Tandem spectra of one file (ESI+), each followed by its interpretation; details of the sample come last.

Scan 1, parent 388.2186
strong (>30%): 83.061 [C4H7N2+] 84.045 [C4H6NO+] 86.097 [C5H12N+] 128.082 [C5H10N3O+] 129.066 [C5H9N2O2+] 132.102 [C6H14NO2+] 211.119 [C9H15N4O2+] 239.114 [C10H15N4O3+] 240.098 [C10H14N3O4+] 370.209 [C16H28N5O5+ (H2O lost)]
Result: [M+H]+ of C16H29N5O6; a weak lead is Gln-Gln-Ile, CCC(C)C(NC(=O)C(CCC(N)=O)NC(=O)C(N)CCC(N)=O)C(=O)O or something close to it. Elutes at 2.1 min.
Possible structures for C16H29N5O6 [M+H]+ (probability): Gln-Gln-Leu, CC(C)CC(NC(=O)C(CCC(N)=O)NC(=O)C(N)CCC(N)=O)C(=O)O (28%); Gln-Gln-Ile, CCC(C)C(NC(=O)C(CCC(N)=O)NC(=O)C(N)CCC(N)=O)C(=O)O (15%); none of these (57%)

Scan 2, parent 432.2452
strong (>30%): 86.097 [C5H12N+] 143.118 [C7H15N2O+] 155.082 [C7H11N2O2+] 212.103 [C9H14N3O3+] 315.203 [C14H27N4O4+]
medium (5-30%): 145.097 [C6H13N2O2+] 171.113 [C8H15N2O2+] 173.092 [C7H13N2O3+] 230.114 [C9H16N3O4+] 343.198 [C15H27N4O5+ (C3H7NO2 lost)]
Result: Likely formula C18H33N5O7 ([M+H]+, ion C18H34N5O7+). Elutes at 2.3 min.

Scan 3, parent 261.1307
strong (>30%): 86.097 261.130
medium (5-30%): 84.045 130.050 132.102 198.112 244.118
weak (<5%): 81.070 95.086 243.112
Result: By mass alone: 132.102 C6H14NO2+, 95.086 C7H11+, 81.070 C6H9+. Elutes at 2.4 min.

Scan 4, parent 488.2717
strong (>30%): 84.081 [C5H10N+] 86.097 [C5H12N+] 129.102 [C6H13N2O+] 147.076 [C5H11N2O3+]
medium (5-30%): 84.045 [C4H6NO+] 130.050 [C5H8NO3+] 201.123 [C9H17N2O3+] 215.139 [C10H19N2O3+] 229.118 [C10H17N2O4+] 243.133 [C11H19N2O4+]
Result: Likely formula C21H37N5O8 ([M+H]+, ion C21H38N5O8+). Elutes at 2.6 min.

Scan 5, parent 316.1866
strong (>30%): 86.097 [C5H12N+] 116.071 [C5H10NO2+] 199.180 [C11H23N2O+]
medium (5-30%): 129.102 [C6H13N2O+] 157.097 [C7H13N2O2+] 171.149 [C9H19N2O+] 173.128 [C8H17N2O2+] 185.092 [C8H13N2O3+] 227.175 [C12H23N2O2+ (C2H3NO3 lost)] 229.155 [C11H21N2O3+ (C3H5NO2 lost)]
Result: [M+H]+ of C14H25N3O5; a weak lead is Ser-Leu-Pro, CC(C)CC(NC(=O)C(N)CO)C(=O)N1CCCC1C(=O)O or something close to it. Likely class: Carboxylic acids and derivatives. Elutes at 2.7 min.
Possible structures for C14H25N3O5 [M+H]+ (probability): Ser-Ile-Pro, CCC(C)C(NC(=O)C(N)CO)C(=O)N1CCCC1C(=O)O (17%); Ser-Leu-Pro, CC(C)CC(NC(=O)C(N)CO)C(=O)N1CCCC1C(=O)O (5%); Ile-Ser-Pro, CCC(C)C(N)C(=O)NC(CO)C(=O)N1CCCC1C(=O)O (5%); none of these (73%)

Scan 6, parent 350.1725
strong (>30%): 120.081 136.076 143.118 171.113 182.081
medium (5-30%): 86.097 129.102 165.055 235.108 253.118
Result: By mass alone: 171.113 C8H15N2O2+, 143.118 C7H15N2O+, 136.076 C8H10NO+, 129.102 C6H13N2O+, 120.081 C8H10N+, 86.097 C5H12N+. Often a marker: 136.076 (tyrosine immonium), 120.081 (phenylalanine immonium), 86.097 (leucine or isoleucine immonium); isomers are possible. Elutes at 2.7 min.

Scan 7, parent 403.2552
strong (>30%): 86.097 [C5H12N+]
medium (5-30%): 132.102 [C6H14NO2+] 143.118 [C7H15N2O+] 171.113 [C8H15N2O2+] 173.092 [C7H13N2O3+] 173.128 [C8H17N2O2+] 199.181 [C11H23N2O+] 201.087 [C8H13N2O4+] 201.123 [C9H17N2O3+] 203.139 [C9H19N2O3+]
Result: Best ion formula, uncertain: C18H35N4O6+. Elutes at 2.8 min.

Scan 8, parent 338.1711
strong (>30%): 120.081 [C8H10N+] 145.097 [C6H13N2O2+] 166.086 [C9H12NO2+] 173.092 [C7H13N2O3+]
medium (5-30%): 84.045 [C4H6NO+] 86.097 [C5H12N+] 100.076 [C5H10NO+] 101.071 [C4H9N2O+] 129.102 [C6H13N2O+] 237.123 [C12H17N2O3+]
Result: [M+H]+ of C16H23N3O5; a weak lead is Thr-Ala-Phe, CC(NC(=O)C(N)C(C)O)C(=O)NC(Cc1ccccc1)C(=O)O or something close to it. Elutes at 3.0 min.
Possible structures for C16H23N3O5 [M+H]+ (probability): Thr-Ala-Phe, CC(NC(=O)C(N)C(C)O)C(=O)NC(Cc1ccccc1)C(=O)O (27%); Ala-Thr-Phe, CC(N)C(=O)NC(C(=O)NC(Cc1ccccc1)C(=O)O)C(C)O (5%); none of these (68%)

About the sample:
Source given for the study: environmental samples
MS platform: Q Exactive
Sample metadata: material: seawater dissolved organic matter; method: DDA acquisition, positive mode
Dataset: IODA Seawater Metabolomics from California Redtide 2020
